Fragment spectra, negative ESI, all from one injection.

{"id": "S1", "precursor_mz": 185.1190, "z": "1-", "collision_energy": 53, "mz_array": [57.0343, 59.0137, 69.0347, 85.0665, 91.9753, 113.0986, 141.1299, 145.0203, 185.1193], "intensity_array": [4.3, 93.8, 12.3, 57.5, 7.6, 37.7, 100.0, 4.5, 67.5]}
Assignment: Tentatively the lipid FA 10:1;O (C10H18O3, [M-H]-). Elutes at 1.0 min.
Assigned peaks: 57.0343 C3H5O- (loss of C7H12O2) | 59.0137 C2H3O2- (loss of C8H14O) | 69.0347 C4H5O- (loss of C6H12O2) | 85.0665 C5H9O- (loss of C5H8O2) | 141.1299 C9H17O- (loss of CO2) | 185.1193 precursor

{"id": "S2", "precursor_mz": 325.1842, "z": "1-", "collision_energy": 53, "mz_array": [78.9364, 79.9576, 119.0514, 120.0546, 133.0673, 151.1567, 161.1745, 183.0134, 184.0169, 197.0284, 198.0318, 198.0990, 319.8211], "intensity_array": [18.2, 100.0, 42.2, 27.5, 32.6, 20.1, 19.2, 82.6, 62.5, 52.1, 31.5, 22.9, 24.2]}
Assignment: C18H29O3S-; most likely C18H30O3S as [M-H]-. No structure assigned. Class: Benzene and substituted derivatives. Elutes at 1.0 min.
Assigned peaks: 119.0514 C8H7O- | 133.0673 C9H9O- (loss of C9H20O2S) | 183.0134 C8H7O3S- (loss of C10H22) | 197.0284 C9H9O3S- (loss of C9H20)

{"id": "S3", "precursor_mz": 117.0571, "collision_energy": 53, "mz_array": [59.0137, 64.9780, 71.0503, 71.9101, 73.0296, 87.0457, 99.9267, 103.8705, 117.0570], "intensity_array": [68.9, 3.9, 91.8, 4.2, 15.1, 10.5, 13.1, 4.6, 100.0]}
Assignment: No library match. No formula scored well. Elutes at 1.0 min.

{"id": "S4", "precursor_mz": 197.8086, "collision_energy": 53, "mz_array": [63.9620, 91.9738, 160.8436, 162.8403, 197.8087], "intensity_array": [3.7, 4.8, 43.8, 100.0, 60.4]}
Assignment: Likely inorganic or metal-containing ion. This scan alone may not settle the call. Elutes at 1.1 min.

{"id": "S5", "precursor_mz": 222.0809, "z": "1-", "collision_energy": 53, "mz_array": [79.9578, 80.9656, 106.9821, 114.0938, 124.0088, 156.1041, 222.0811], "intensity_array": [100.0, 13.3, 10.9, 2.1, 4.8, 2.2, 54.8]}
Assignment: Likely inorganic or metal-containing ion. Elutes at 1.1 min.

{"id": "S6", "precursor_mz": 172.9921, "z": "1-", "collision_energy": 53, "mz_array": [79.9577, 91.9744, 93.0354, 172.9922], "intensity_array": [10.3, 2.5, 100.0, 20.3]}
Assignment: C6H5O4S-; most likely C6H6O4S as [M-H]-. No structure assigned. Elutes at 1.1 min.
Candidates for C6H6O4S [M-H]-, with the chance of each: O-phenolsulfonic acid, O=S(=O)(O)c1ccccc1O 0.10 | Phenylsulfate, O=S(=O)(O)Oc1ccccc1 0.06 | m-Phenolsulfonic acid, O=S(=O)(O)c1cccc(O)c1 0.04 | not listed 0.80
Assigned peaks: 93.0354 C6H5O- (loss of SO3) | 172.9922 precursor

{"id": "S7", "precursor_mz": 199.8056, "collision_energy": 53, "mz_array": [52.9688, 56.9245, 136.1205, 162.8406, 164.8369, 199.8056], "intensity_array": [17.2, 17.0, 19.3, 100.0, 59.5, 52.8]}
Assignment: Likely inorganic or metal-containing ion. Elutes at 1.1 min.

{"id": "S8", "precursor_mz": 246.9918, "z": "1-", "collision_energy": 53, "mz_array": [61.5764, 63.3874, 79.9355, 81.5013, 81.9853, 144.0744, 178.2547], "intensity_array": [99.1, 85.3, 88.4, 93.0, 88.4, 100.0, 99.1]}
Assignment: Composition C8H7O7S-; not identified further. This scan alone may not settle the call. Some main peaks are unassigned, so the spectrum may be mixed. Elutes at 1.1 min.

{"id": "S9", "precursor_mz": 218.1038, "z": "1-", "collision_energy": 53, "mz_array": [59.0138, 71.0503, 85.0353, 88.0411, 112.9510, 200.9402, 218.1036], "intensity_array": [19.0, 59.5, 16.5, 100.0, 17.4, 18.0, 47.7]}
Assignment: Likely pantothenic acid, CC(C)(CO)C(O)C(=O)NCCC(=O)O (C9H17NO5, [M-H]-). Elutes at 1.1 min.
Candidates for C9H17NO5 [M-H]-, with the chance of each: pantothenic acid, CC(C)(CO)C(O)C(=O)NCCC(=O)O 0.72 | 3-[(2,5-dihydroxy-4-methylpentanoyl)amino]propanoic acid, CC(CO)CC(O)C(=O)NCCC(=O)O 0.03 | not listed 0.25
Assigned peaks: 59.0138 C2H3O2- acetate or sugar cross-ring ion | 71.0503 C4H7O- from *C(C)(C)CO | 88.0411 C3H6NO2- (loss of C6H10O3) | 218.1036 precursor

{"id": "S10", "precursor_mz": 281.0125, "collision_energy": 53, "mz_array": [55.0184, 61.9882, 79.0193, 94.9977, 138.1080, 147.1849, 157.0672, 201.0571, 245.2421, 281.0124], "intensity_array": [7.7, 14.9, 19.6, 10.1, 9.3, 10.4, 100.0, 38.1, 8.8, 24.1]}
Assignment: Best ion formula, uncertain: C12H9O6S-. Elutes at 1.2 min.
Assigned peaks: 55.0184 C3H3O- | 79.0193 C5H3O- | 157.0672 C11H9O- (loss of CO5S) | 201.0571 C12H9O3- (loss of SO3) | 281.0124 precursor

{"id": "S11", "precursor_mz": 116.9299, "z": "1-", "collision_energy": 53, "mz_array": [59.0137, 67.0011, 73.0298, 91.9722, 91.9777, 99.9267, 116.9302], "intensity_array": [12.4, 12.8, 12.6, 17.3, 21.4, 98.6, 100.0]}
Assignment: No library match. No formula scored well. Elutes at 1.2 min.

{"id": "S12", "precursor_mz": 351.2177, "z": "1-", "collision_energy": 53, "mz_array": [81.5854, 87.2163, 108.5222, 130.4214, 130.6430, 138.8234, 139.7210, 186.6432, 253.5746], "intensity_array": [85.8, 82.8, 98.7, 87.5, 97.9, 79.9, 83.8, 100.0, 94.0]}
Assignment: Composition C20H31O5-; not identified further. This scan alone may not settle the call. Some main peaks are unassigned, so the spectrum may be mixed. Elutes at 1.2 min.

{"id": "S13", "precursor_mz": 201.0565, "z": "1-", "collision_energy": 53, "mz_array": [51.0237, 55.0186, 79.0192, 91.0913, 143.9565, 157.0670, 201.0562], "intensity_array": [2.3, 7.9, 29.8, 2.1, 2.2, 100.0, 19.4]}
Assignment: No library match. No formula scored well. Precursor loses CO2 to 157.0670. Elutes at 1.2 min.

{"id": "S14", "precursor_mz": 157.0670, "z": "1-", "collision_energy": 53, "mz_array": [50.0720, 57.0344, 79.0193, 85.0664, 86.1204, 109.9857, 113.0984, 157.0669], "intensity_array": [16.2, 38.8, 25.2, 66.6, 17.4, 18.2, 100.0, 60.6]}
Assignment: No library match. No formula scored well. Elutes at 1.3 min.

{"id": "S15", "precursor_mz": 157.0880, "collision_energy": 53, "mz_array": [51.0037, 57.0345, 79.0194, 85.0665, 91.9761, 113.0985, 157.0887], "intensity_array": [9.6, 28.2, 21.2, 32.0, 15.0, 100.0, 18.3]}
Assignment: Best ion formula, uncertain: C8H13O3-. The spectrum may be mixed. Elutes at 1.3 min.
Candidates for C8H14O3 [M-H]-, with the chance of each: 3-Oxooctanoic acid, CCCCCC(=O)CC(=O)O 0.09 | 3-Oxovalproic acid, CCCC(C(=O)O)C(=O)CC 0.04 | not listed 0.87
Assigned peaks: 57.0345 C3H5O- (loss of C5H8O2) | 79.0194 C5H3O- (loss of C3H10O2) | 85.0665 C5H9O- (loss of C3H4O2) | 113.0985 C7H13O- (loss of CO2) | 157.0887 precursor

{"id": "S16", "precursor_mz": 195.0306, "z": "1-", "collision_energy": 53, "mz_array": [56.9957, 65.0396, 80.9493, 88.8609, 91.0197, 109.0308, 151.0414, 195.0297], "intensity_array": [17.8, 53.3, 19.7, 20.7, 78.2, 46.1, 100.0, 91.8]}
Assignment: C9H7O5-; most likely C9H8O5 as [M-H]-. No structure assigned. Elutes at 1.3 min.
Candidates for C9H8O5 [M-H]-, with the chance of each: (3-carboxyoxyphenyl) acetate, CC(=O)Oc1cccc(OC(=O)O)c1 0.16 | not listed 0.84
Assigned peaks: 65.0396 C5H5- (loss of C4H2O5) | 109.0308 C6H5O2- (loss of C3H2O3) | 151.0414 C8H7O3- (loss of CO2) | 195.0297 precursor

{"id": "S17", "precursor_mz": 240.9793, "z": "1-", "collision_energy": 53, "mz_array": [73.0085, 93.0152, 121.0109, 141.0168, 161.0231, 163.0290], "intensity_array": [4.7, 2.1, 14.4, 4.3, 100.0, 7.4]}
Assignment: C7H4F3O4S-; most likely C7H5F3O4S as [M-H]-. No structure assigned. Class: Organic sulfuric acids and derivatives. Elutes at 1.3 min.
Assigned peaks: 121.0109 C4H3F2O2- (loss of C3HFO2S) | 161.0231 C7H4F3O- (loss of SO3)

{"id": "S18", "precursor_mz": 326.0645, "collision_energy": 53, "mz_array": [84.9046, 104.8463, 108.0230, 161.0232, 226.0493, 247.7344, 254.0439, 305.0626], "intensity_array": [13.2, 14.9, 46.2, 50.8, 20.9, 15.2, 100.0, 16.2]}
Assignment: Likely Fluazifop, CC(Oc1ccc(Oc2ccc(C(F)(F)F)cn2)cc1)C(=O)O (C15H12F3NO4, [M-H]-). Elutes at 1.3 min.
Candidates for C15H12F3NO4 [M-H]-, with the chance of each: Fluazifop, CC(Oc1ccc(Oc2ccc(C(F)(F)F)cn2)cc1)C(=O)O 0.72 | not listed 0.28
Assigned peaks: 161.0232 C7H4F3O- (loss of C8H7NO3) | 226.0493 C11H7F3NO- (loss of C4H4O3)

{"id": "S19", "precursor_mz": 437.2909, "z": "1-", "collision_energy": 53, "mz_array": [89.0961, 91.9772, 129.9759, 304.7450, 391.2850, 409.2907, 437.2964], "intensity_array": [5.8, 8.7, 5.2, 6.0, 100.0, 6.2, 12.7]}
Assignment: Composition C25H41O6-; not identified further. This scan alone may not settle the call. Elutes at 1.4 min.

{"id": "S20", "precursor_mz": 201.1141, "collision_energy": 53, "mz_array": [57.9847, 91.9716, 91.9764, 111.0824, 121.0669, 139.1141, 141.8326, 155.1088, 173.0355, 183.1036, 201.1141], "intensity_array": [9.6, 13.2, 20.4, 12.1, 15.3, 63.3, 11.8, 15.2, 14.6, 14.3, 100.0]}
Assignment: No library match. No formula scored well. Precursor loses H2O to 183.1036, CH2O2 to 155.1088. Elutes at 1.4 min.

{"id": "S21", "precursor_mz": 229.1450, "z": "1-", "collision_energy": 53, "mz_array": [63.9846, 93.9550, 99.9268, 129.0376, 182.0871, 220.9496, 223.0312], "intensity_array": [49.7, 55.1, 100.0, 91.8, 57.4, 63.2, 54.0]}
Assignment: Best ion formula, uncertain: C12H21O4-. This scan alone may not settle the call. Some main peaks are unassigned, so the spectrum may be mixed. Elutes at 1.4 min.

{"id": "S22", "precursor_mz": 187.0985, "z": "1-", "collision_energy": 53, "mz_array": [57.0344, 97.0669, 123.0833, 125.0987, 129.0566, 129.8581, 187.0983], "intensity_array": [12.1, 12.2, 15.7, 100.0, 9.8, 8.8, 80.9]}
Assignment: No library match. No formula scored well. Precursor loses CH2O2 + H2O to 123.0833. Elutes at 1.4 min.

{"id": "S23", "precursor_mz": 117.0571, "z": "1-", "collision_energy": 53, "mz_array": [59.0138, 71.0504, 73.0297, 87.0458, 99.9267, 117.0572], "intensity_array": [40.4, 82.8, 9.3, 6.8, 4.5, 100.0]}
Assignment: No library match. No formula scored well. Elutes at 1.4 min.

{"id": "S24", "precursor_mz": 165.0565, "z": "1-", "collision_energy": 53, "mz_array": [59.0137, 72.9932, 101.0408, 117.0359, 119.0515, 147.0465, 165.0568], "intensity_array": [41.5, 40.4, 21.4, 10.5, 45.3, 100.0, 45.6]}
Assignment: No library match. No formula scored well. Precursor loses H2O to 147.0465, CH2O2 to 119.0515, CH2O2 + H2O to 101.0408. Elutes at 1.4 min.

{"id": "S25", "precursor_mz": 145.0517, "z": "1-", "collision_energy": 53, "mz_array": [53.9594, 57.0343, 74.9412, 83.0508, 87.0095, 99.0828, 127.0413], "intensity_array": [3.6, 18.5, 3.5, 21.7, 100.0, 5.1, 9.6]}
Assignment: Best ion formula, uncertain: C6H9O4-. Elutes at 1.4 min.
Assigned peaks: 57.0343 C3H5O- (loss of C3H4O3) | 83.0508 C5H7O- (loss of CH2O3) | 87.0095 C3H3O3- (loss of C3H6O) | 127.0413 C6H7O3- (loss of H2O)

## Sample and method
Species: Rattus norvegicus
Acquired on: Thermo Q Exactive Orbitrap
This injection: treatment: fluoxetine; time: 3 weeks treatment; health: control (group housed); dose: 15 mg/kg/day; material: serum; group: Control
Dataset: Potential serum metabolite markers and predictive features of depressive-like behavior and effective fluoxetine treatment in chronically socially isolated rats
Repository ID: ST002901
